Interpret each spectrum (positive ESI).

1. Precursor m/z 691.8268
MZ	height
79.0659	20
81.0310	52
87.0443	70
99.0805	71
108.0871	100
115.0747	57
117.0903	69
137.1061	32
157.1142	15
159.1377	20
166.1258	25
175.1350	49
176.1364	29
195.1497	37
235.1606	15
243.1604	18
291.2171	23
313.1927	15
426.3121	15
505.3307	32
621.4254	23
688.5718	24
Low-mass fragments fit 87.0443 C4H7O2+. Eluted at 9.2 min.

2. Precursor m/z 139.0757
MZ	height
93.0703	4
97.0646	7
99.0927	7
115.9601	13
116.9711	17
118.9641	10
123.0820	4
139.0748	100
Ion C8H11O2+, likely [M+H]+ of C8H10O2; structure open. Eluted at 9.2 min.

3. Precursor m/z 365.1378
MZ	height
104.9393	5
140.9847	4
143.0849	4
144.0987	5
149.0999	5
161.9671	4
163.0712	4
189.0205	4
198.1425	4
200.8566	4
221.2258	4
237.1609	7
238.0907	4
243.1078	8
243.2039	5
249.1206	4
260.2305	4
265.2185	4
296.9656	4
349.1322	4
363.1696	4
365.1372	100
Ion formula probably C20H22NaO5+. This scan alone may not settle the call. Eluted at 9.2 min.

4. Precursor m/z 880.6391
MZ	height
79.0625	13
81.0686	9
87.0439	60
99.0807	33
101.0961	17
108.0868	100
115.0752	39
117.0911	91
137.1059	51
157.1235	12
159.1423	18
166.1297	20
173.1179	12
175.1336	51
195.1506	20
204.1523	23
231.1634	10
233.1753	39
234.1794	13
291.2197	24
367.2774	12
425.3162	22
Low-mass fragments fit 157.1235 C9H17O2+, 87.0439 C4H7O2+. Eluted at 9.3 min.

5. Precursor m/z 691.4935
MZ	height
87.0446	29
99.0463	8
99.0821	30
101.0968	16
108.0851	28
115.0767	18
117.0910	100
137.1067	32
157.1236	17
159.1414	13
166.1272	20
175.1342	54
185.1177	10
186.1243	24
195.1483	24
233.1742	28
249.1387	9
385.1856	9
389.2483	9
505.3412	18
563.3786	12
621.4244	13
Low-mass fragments fit 157.1236 C9H17O2+, 115.0767 C6H11O2+, 101.0968 C6H13O+, 87.0446 C4H7O2+. Eluted at 9.3 min.

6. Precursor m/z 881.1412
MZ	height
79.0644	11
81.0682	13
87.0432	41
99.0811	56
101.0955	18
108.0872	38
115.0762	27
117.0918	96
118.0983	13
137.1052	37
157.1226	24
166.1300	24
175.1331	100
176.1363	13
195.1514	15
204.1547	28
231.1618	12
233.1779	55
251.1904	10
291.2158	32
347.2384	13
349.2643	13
Low-mass fragments fit 118.0983 C4H12N3O+, 117.0918 C6H13O2+, 115.0762 C6H11O2+, 99.0811 C6H11O+. Eluted at 9.3 min.

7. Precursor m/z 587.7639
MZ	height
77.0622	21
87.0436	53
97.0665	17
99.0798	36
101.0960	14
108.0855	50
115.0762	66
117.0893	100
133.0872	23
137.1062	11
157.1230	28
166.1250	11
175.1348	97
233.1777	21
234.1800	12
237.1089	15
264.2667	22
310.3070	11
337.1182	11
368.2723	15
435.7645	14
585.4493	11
Low-mass fragments fit 157.1230 C9H17O2+, 133.0872 C6H13O3+, 115.0762 C6H11O2+, 87.0436 C4H7O2+. Possible markers: 133.0872 (polyethylene glycol unit). Eluted at 9.3 min.

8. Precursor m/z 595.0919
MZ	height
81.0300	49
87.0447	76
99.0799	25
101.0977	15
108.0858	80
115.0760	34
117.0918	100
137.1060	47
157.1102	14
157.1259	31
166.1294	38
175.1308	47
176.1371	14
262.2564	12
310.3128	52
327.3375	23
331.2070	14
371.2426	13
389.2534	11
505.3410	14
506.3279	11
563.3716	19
Low-mass fragments fit 117.0918 C6H13O2+, 115.0760 C6H11O2+, 87.0447 C4H7O2+. Eluted at 9.3 min.

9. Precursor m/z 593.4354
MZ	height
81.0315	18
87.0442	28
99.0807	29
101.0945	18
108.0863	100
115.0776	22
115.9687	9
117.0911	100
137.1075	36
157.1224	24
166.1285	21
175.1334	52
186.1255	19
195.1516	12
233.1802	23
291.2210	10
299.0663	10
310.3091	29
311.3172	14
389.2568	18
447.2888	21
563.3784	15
Low-mass fragments fit 137.1075 C8H13N2+, 87.0442 C4H7O2+. Eluted at 9.4 min.

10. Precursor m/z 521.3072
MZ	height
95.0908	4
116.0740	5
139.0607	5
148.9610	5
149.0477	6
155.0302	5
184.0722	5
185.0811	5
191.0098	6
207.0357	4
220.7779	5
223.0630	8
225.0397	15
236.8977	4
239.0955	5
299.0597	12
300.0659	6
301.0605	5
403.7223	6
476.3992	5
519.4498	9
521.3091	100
Reads as siloxane background ion. This scan alone may not settle the call. Confidence 0.84. Eluted at 9.4 min.

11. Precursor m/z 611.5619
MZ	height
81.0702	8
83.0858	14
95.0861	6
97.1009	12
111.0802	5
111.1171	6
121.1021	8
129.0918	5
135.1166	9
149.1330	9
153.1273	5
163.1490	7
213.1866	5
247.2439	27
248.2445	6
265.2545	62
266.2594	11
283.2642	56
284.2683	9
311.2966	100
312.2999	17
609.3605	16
Ion formula probably C38H75O5+. Another ion of the same compound would help confirm this. Confidence 0.84. Eluted at 9.5 min.
Peak formulas, by exact mass: 81.0702 C6H9+; 83.0858 C6H11+; 95.0861 C7H11+; 97.1009 C7H13+; 111.0802 C7H11O+; 111.1171 C8H15+; 121.1021 C9H13+; 129.0918 C7H13O2+; 135.1166 C10H15+; 149.1330 C11H17+; 153.1273 C10H17O+; 163.1490 C12H19+; 213.1866 C13H25O2+; 247.2439 C18H31+; 265.2545 C18H33O+; 283.2642 C18H35O2+; 311.2966 C20H39O2+

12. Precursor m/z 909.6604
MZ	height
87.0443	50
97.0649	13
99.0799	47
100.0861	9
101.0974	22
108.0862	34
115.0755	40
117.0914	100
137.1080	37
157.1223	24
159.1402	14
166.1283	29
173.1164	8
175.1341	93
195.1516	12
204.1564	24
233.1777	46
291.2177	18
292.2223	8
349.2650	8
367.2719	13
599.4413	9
Low-mass fragments fit 137.1080 C8H13N2+, 101.0974 C6H13O+, 87.0443 C4H7O2+. Eluted at 9.5 min.

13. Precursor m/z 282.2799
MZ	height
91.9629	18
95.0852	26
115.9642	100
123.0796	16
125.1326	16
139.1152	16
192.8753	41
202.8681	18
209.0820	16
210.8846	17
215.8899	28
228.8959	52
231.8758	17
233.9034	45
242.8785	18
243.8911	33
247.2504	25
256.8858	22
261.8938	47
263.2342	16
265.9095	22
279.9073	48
Ion formula probably C18H36NO+. Much of the strong signal is not assigned to this ion. Eluted at 9.5 min.

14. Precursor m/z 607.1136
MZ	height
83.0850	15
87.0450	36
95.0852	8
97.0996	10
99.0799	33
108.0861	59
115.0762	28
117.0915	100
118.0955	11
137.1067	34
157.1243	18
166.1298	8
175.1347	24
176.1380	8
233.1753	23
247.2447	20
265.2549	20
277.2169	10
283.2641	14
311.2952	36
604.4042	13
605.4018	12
Low-mass fragments fit 117.0915 C6H13O2+, 115.0762 C6H11O2+, 95.0852 C7H11+, 87.0450 C4H7O2+, 83.0850 C6H11+. Eluted at 9.5 min.

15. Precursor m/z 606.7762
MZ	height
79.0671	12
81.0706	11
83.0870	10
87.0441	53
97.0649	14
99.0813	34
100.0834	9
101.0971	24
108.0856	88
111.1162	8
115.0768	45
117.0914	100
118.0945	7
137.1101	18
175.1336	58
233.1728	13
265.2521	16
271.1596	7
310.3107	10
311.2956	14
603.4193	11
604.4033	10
Low-mass fragments fit 101.0971 C6H13O+, 99.0813 C6H11O+, 87.0441 C4H7O2+, 81.0706 C6H9+. Eluted at 9.6 min.

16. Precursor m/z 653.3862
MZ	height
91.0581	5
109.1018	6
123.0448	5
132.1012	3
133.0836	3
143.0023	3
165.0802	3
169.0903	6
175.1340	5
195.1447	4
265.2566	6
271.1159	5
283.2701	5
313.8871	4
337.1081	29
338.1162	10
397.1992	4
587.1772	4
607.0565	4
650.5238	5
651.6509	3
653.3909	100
Low-mass fragments fit 123.0448 C7H7O2+, 109.1018 C8H13+. Eluted at 9.6 min.

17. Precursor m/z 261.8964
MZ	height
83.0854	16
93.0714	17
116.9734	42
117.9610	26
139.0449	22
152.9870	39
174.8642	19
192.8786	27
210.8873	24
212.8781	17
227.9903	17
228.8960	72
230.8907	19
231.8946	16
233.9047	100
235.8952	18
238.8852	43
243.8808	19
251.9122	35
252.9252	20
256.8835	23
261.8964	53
Reads as inorganic or metal-containing ion. Confidence 0.65. Eluted at 9.6 min.

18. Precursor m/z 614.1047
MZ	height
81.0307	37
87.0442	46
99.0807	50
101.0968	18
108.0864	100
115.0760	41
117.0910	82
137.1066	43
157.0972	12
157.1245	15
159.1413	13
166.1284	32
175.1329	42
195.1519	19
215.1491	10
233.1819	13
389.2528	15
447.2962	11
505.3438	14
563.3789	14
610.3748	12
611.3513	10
Low-mass fragments fit 115.0760 C6H11O2+, 101.0968 C6H13O+, 87.0442 C4H7O2+. Eluted at 9.6 min.

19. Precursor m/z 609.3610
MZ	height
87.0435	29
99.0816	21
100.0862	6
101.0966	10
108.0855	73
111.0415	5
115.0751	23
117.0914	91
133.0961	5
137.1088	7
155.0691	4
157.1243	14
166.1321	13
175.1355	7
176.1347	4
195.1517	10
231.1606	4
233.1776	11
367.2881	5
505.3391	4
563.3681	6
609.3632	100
Low-mass fragments fit 101.0966 C6H13O+, 99.0816 C6H11O+. Eluted at 9.6 min.

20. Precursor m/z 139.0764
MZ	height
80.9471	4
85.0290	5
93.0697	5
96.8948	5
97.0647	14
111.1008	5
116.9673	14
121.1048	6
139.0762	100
Ion formula probably C8H11O2+. Eluted at 9.7 min.

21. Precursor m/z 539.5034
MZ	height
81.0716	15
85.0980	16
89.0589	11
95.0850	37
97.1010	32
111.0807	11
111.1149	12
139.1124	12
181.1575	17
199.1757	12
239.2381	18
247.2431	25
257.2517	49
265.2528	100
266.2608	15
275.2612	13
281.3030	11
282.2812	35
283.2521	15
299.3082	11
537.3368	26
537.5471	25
The ion is C34H67O4+. This scan alone may not settle the call. Eluted at 9.7 min.

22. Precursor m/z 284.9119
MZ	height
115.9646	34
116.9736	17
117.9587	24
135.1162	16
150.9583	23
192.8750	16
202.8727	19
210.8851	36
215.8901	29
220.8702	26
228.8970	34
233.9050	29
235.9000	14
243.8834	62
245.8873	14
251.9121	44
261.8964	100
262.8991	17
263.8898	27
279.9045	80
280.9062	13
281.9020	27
Reads as inorganic or metal-containing ion. Confidence 0.65. Eluted at 9.7 min.

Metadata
Organism or sample type: Homo sapiens
Mass spectrometer: maXis
Sample: cesarean delivery: Yes; material: stool; extract: 90% ethanol; treatment: antibiotic use: <1 month; clinical group: rotavirus vaccine responder
Study: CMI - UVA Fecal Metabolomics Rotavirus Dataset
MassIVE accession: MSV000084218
